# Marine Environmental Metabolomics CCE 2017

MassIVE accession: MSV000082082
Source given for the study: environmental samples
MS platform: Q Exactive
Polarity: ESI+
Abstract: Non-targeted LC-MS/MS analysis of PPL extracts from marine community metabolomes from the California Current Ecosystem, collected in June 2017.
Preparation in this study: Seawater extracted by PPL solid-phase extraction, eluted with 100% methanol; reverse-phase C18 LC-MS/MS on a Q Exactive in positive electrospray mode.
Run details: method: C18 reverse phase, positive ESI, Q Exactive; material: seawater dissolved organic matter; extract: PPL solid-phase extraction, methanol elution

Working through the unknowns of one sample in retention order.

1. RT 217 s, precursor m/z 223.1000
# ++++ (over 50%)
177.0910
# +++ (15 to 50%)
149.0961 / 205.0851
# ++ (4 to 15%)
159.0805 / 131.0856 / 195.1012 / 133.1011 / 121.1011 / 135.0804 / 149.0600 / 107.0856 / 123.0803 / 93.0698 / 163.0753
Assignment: Small ions: 133.1011 C10H13+, 131.0856 C10H11+, 121.1011 C9H13+, 107.0856 C8H11+.

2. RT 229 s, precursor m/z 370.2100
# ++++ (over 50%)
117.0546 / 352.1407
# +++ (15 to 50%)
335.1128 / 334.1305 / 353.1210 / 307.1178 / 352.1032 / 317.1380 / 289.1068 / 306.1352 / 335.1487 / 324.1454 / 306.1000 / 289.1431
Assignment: Small ions: 117.0546 C5H9O3+.

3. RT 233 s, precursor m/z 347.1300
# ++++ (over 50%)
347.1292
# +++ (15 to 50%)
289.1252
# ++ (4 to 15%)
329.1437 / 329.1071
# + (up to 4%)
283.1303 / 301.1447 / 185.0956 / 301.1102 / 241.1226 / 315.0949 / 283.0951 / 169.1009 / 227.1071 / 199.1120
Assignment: Small ions: 169.1009 C13H13+. Tentative formulas, best first: C19H23O4S+, score 0.08.

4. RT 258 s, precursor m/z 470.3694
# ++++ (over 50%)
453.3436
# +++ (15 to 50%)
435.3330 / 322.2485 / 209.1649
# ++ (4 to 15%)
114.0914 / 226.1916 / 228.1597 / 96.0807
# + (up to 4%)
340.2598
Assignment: Tentatively O=C1CCCCCNC(=O)CCCCCNC(=O)CCCCCNC(=O)CCCCCN1 (C24H44N4O4, [M+NH4]+). Class: Lactams.
Structure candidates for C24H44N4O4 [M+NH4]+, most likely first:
O=C1CCCCCNC(=O)CCCCCNC(=O)CCCCCNC(=O)CCCCCN1, p=0.63
other, p=0.37
Assigned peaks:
96.0807 = C6H10N+
114.0914 = C6H12NO+
209.1649 = C12H21N2O+
226.1916 = C12H24N3O+
228.1597 = C12H22NO3+
322.2485 = C18H32N3O2+ (loss of C6H16N2O2)
435.3330 = C24H43N4O3+ (loss of H2O + NH3)
453.3436 = C24H45N4O4+ (loss of NH3)

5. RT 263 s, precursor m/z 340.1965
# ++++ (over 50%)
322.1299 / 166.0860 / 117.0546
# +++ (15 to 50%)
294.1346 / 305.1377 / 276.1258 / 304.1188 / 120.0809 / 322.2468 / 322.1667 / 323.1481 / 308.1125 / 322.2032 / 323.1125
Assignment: Small ions: 120.0809 C8H10N+, 117.0546 C5H9O3+. Often a marker: 120.0809 (phenylalanine immonium); isomers are possible.

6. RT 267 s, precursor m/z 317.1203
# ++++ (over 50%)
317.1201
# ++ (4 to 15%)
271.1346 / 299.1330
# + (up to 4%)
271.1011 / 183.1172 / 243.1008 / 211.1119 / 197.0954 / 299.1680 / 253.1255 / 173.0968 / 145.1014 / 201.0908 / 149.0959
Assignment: Small ions: 145.1014 C11H13+.

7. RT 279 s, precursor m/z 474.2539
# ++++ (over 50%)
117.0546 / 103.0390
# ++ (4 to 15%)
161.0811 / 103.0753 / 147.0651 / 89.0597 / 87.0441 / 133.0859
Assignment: [M+NH4]+ of C19H36O12, probably COC(=O)COCCOCCOCCOCCOCCOCCOCCOCC(=O)O.
Structure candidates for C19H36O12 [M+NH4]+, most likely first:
COC(=O)COCCOCCOCCOCCOCCOCCOCCOCC(=O)O, p=0.72
other, p=0.28
Assigned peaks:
87.0441 = C4H7O2+
89.0597 = C4H9O2+
103.0390 = C4H7O3+
103.0753 = C5H11O2+
117.0546 = C5H9O3+
133.0859 = C6H13O3+
147.0651 = C6H11O4+
161.0811 = C7H13O4+

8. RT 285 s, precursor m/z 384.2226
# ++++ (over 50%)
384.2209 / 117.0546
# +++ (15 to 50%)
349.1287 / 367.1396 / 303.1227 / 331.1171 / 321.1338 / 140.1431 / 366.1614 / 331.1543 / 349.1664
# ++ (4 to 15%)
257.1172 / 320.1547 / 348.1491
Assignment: Ion formula probably C16H34NO9+. Some main peaks are unassigned, so the spectrum may be mixed.

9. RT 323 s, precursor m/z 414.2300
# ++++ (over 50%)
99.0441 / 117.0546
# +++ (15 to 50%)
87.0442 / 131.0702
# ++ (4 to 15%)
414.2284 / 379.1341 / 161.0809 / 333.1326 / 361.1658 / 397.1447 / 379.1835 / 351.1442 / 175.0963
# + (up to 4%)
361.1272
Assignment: Small ions: 131.0702 C6H11O3+, 117.0546 C5H9O3+, 99.0441 C5H7O2+, 87.0442 C4H7O2+. Tentative formulas, best first: C21H36NO5S+, score 0.42.

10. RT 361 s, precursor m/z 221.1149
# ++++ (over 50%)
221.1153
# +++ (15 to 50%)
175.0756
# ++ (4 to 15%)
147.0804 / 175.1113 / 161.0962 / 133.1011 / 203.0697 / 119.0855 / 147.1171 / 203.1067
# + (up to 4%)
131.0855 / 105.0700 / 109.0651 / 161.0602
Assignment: Ion formula probably C11H18NaO3+. This spectrum alone may not be enough to confirm it.

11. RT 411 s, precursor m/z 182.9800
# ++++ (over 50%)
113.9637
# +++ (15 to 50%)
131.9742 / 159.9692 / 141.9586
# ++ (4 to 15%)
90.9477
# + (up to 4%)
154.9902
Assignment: Reads as inorganic or metal-containing ion.

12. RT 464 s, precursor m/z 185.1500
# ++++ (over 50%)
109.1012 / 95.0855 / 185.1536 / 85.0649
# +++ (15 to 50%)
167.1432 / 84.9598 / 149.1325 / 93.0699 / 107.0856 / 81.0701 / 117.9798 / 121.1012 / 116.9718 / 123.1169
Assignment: Not annotated.

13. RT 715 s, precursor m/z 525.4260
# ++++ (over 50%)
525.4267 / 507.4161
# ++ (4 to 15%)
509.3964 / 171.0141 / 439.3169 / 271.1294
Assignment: Precursor loses H2O to 507.4161. Tentative formulas, best first: C30H57N2O5+, score 0.88; C33H58NaO3+, score 0.09. The first would be C30H56N2O5 as [M+H]+. Under C30H57N2O5+: fragment formulas: 509.3964 C29H53N2O5+, 507.4161 C30H55N2O4+, 439.3169 C24H43N2O5+, 271.1294 C12H19N2O5+.

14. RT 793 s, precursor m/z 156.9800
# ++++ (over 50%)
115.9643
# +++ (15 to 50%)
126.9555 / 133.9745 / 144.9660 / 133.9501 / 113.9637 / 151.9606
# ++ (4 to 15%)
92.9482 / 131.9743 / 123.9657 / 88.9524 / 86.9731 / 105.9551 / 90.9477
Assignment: Reads as inorganic or metal-containing ion.
